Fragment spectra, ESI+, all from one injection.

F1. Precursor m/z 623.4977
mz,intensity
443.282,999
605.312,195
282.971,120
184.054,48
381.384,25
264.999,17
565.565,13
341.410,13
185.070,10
Ion formula probably C36H67N2O6+. This ion alone may not settle the call. Much of the strong signal is not assigned to this ion. Eluted at 18.6 min.

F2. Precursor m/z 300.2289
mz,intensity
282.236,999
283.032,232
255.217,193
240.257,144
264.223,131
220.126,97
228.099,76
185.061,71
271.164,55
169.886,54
The ion is C18H31NNaO+. This ion alone may not settle the call. Much of the strong signal is not assigned to this ion. Eluted at 19.1 min.

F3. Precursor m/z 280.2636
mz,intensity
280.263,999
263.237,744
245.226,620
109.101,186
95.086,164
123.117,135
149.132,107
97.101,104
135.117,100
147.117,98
A weak lead: FA 18:2 amide, C18H33NO, [M+H]+. Estimated probability 0.56. Eluted at 20.2 min.
Peaks:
  95.086: C7H11+
  97.101: C7H13+
  109.101: C8H13+
  123.117: C9H15+
  135.117: C10H15+
  147.117: C11H15+
  149.132: C11H17+
  245.226: C18H29+ (H2O + NH3 lost)
  263.237: C18H31O+ (NH3 lost)
  280.263: C18H34NO+ precursor

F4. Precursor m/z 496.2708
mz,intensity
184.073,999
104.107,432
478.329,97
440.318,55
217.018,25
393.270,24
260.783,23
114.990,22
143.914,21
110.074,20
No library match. Candidate ion formulas, none certain: C26H42NO6S+ 0.31. Low-mass fragments fit 104.107 C5H14NO+. Possible markers: 104.107 (choline). Eluted at 20.9 min.

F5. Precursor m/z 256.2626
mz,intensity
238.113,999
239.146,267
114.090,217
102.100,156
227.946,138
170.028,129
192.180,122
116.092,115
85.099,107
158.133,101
Ion formula probably C16H34NO+. Much of the strong signal is not assigned to this ion. Eluted at 21.7 min.

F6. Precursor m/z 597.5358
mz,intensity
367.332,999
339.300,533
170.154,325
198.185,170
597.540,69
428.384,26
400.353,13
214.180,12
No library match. Candidate ion formulas, none certain: C36H73N2O2S+ 0.76; C39H69N2O2+ 0.24. Top candidate: [M+H]+ of C36H72N2O2S. If C36H73N2O2S+: main product ions: 367.332 C22H43N2O2+, 339.300 C20H39N2O2+, 198.185 C12H24NO+, 170.154 C10H20NO+. Eluted at 24.3 min.

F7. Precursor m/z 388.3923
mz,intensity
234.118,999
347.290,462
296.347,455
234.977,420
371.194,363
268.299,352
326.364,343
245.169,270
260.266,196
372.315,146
Ion formula probably C27H50N+. Much of the strong signal is not assigned to this ion. Eluted at 24.6 min.

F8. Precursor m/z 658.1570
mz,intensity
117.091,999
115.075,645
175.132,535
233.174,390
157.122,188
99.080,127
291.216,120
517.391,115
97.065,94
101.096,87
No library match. Candidate ion formulas, none certain: C27H32NO18+ 0.32. Low-mass fragments fit 157.122 C9H17O2+, 117.091 C6H13O2+, 115.075 C6H11O2+, 99.080 C6H11O+, 97.065 C6H9O+. Eluted at 26.6 min.

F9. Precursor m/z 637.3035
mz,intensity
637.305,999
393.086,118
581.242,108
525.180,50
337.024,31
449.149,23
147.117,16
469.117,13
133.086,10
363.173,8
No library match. Formula: undetermined. Neutral losses: C4H8 to 581.242. Low-mass fragments fit 147.117 C11H15+, 133.086 C6H13O3+. Eluted at 26.8 min.

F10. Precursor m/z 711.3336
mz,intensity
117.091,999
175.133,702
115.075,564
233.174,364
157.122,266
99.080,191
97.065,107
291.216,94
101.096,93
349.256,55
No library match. Candidate ion formulas, none certain: C39H51O12+ 0.60. Top candidate: [M+H]+ of C39H50O12. If C39H51O12+: fragments: 291.216 C15H31O5+, 233.174 C12H25O4+, 175.133 C9H19O3+, 157.122 C9H17O2+, 117.091 C6H13O2+, 115.075 C6H11O2+, 101.096 C6H13O+, 99.080 C6H11O+, 97.065 C6H9O+. Eluted at 27.0 min.

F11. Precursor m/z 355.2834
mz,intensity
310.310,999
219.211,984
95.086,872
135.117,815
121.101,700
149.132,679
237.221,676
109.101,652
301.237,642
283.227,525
The ion is C21H39O4+. Estimated probability 0.96. Eluted at 27.7 min.
Peaks:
  95.086: C7H11+
  109.101: C8H13+
  121.101: C9H13+
  135.117: C10H15+
  149.132: C11H17+
  219.211: C16H27+
  237.221: C16H29O+
  283.227: C17H31O3+ (C4H8O lost)
  301.237: C17H33O4+ (C4H6 lost)
Structure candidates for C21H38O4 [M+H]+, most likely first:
  1,6-dioxacyclotricosane-7,23-dione, O=C1CCCCCCCCCCCCCCCC(=O)OCCCCO1: 25%
  other: 75%

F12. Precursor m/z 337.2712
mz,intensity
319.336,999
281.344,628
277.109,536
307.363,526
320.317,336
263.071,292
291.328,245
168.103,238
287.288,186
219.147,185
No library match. Formula: undetermined. Eluted at 28.0 min.

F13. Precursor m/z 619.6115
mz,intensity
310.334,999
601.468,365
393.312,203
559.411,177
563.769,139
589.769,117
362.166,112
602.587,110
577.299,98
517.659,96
Ion formula probably C40H79N2O2+. Eluted at 29.2 min.

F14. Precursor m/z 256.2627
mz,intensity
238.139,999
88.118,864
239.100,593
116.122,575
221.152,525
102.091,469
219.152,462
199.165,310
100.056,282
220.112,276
Ion formula probably C16H34NO+. Much of the strong signal is not assigned to this ion. Eluted at 30.1 min.

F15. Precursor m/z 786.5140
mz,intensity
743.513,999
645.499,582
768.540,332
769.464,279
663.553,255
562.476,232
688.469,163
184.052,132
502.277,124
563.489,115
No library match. Formula: undetermined. Neutral losses: HNCO to 743.513, C2H8NO4P to 645.499. Eluted at 30.7 min.

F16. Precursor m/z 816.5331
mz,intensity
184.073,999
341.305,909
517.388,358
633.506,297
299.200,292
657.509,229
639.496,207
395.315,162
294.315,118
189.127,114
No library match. Formula: undetermined. Eluted at 30.8 min.

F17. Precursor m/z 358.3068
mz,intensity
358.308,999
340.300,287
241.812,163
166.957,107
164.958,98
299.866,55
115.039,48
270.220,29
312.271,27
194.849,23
The ion is C22H41NNaO+. This ion alone may not settle the call. Eluted at 30.9 min.

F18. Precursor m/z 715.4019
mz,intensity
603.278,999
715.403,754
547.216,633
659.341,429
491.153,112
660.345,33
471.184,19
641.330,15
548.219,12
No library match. Candidate ion formulas, none certain: C40H59O11+ 0.70; C33H64O14P+ 0.24. Top candidate: [M+H]+ of C40H58O11. If C40H59O11+: peaks explained: 659.341 C36H51O11+, 603.278 C32H43O11+, 547.216 C28H35O11+, 491.153 C24H27O11+. Neutral losses: C4H8 to 659.341. Eluted at 33.1 min.

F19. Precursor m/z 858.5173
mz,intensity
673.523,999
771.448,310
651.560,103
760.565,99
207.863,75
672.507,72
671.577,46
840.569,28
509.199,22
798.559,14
The ion is C46H78NNaO10P+. A better scan would help confirm this. Eluted at 38.1 min.

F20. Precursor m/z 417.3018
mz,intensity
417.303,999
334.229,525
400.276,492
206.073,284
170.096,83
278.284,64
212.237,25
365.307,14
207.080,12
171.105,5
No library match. Candidate ion formulas, none certain: C26H42ClN2+ 0.45. Neutral losses: NH3 to 400.276. Low-mass fragments fit 170.096 C12H12N+. Eluted at 38.2 min.

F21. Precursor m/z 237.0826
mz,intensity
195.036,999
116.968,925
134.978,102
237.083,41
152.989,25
Reads as calcium adduct ion (CaC8H21O3S+). Estimated probability 0.93. Eluted at 38.2 min.

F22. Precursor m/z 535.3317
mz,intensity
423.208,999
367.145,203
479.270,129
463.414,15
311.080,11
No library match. Candidate ion formulas, none certain: C24H47N4O9+ 0.08. Neutral losses: C4H8 to 479.270. Eluted at 38.8 min.

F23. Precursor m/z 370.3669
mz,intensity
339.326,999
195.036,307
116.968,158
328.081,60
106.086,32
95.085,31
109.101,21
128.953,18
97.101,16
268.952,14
Ion formula probably C23H48NO2+. Estimated probability 0.79. Eluted at 40.2 min.
Peaks:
  339.326: C22H43O2+ (CH5N lost)

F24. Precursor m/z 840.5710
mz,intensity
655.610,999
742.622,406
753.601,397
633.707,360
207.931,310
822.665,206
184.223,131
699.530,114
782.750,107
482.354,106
Ion formula probably C46H83NO10P+. Eluted at 40.2 min.

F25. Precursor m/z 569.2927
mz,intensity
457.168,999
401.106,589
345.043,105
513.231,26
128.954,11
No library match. Candidate ion formulas, none certain: C27H46NaO11+ 0.18. Eluted at 41.1 min.

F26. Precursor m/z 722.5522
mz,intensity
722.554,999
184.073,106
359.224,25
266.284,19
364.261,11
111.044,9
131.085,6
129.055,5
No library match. Formula: undetermined. Low-mass fragments fit 131.085 C10H11+, 111.044 C6H7O2+. Eluted at 41.8 min.

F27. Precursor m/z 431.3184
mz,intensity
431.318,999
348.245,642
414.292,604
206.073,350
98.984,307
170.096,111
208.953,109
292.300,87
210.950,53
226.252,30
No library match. Candidate ion formulas, none certain: C27H44ClN2+ 0.23. Neutral losses: NH3 to 414.292. Low-mass fragments fit 170.096 C12H12N+. Eluted at 43.4 min.

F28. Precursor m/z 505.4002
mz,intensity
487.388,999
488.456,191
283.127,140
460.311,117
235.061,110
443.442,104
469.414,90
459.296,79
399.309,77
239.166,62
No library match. Candidate ion formulas, none certain: C30H53N2O4+ 0.36. Eluted at 44.1 min.

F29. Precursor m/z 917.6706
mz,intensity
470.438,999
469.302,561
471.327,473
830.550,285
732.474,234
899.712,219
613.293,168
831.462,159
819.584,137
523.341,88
Ion formula probably C53H94N2O8P+. Estimated probability 0.53. Eluted at 44.5 min.
Peaks:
  470.438: C32H56NO+
  471.327: C33H43O2+
  732.474: C42H69O8P+•

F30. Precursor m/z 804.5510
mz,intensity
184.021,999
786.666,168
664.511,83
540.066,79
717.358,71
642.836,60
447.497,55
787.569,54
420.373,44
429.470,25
Ion formula probably C46H79NO8P+. A better scan would help confirm this. Eluted at 45.3 min.

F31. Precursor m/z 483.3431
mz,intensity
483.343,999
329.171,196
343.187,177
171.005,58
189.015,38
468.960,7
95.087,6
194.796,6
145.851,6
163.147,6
[M+Na]+ of C29H48O4; a weak lead is 2-O-(8-methylnonyl) 1-O-undecyl benzene-1,2-dicarboxylate, CCCCCCCCCCCOC(=O)c1ccccc1C(=O)OCCCCCCCC(C)C or something close to it. Likely class: Benzene and substituted derivatives. Estimated probability 0.52. Eluted at 46.3 min.
Peaks:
  189.015: C8H6NaO4+
  329.171: C18H26NaO4+
  343.187: C19H28NaO4+
  483.343: C29H48NaO4+ precursor
Structure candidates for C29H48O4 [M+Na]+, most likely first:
  1-O-decyl 2-O-undecyl benzene-1,2-dicarboxylate, CCCCCCCCCCCOC(=O)c1ccccc1C(=O)OCCCCCCCCCC: 27%
  1-O-decyl 2-O-(9-methyldecyl) benzene-1,2-dicarboxylate, CCCCCCCCCCOC(=O)c1ccccc1C(=O)OCCCCCCCCC(C)C: 10%
  CC(C)CCCCCCCCOC(=O)c1ccccc1C(=O)OCCCCCCCC(C)C: 7%
  2-O-(8-methylnonyl) 1-O-undecyl benzene-1,2-dicarboxylate, CCCCCCCCCCCOC(=O)c1ccccc1C(=O)OCCCCCCCC(C)C: 5%
  other: 51%

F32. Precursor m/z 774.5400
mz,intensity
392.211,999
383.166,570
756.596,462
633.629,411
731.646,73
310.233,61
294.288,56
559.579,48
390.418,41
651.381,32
The ion is C45H77NO7P+. Likely class: Glycerophospholipids. A better scan would help confirm this. Estimated probability 0.97. Eluted at 46.5 min.
Peaks:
  383.166: C26H23O3+
  392.211: C22H33O4P+•

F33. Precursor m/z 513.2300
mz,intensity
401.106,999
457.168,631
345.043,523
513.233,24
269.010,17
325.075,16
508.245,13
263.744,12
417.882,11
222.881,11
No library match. Candidate ion formulas, none certain: C23H38NaO11+ 0.12. Neutral losses: C4H8 to 457.168. Eluted at 46.9 min.

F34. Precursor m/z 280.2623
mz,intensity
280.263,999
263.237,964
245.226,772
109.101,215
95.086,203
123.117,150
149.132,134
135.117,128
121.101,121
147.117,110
A weak lead: FA 18:2 amide, C18H33NO, [M+H]+. Estimated probability 0.70. Eluted at 47.6 min.
Peaks:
  95.086: C7H11+
  109.101: C8H13+
  121.101: C9H13+
  123.117: C9H15+
  135.117: C10H15+
  147.117: C11H15+
  149.132: C11H17+
  245.226: C18H29+ (H2O + NH3 lost)
  263.237: C18H31O+ (NH3 lost)
  280.263: C18H34NO+ precursor

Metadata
Species: Mus musculus
MS platform: LTQ Orbitrap Velos
Strain: C57BL/6J
Time: 6 days
Material: brain cortex
Treatment: West Nile virus E218A mutant
Extract: MPLEx chloroform/methanol, lipid phase
Method: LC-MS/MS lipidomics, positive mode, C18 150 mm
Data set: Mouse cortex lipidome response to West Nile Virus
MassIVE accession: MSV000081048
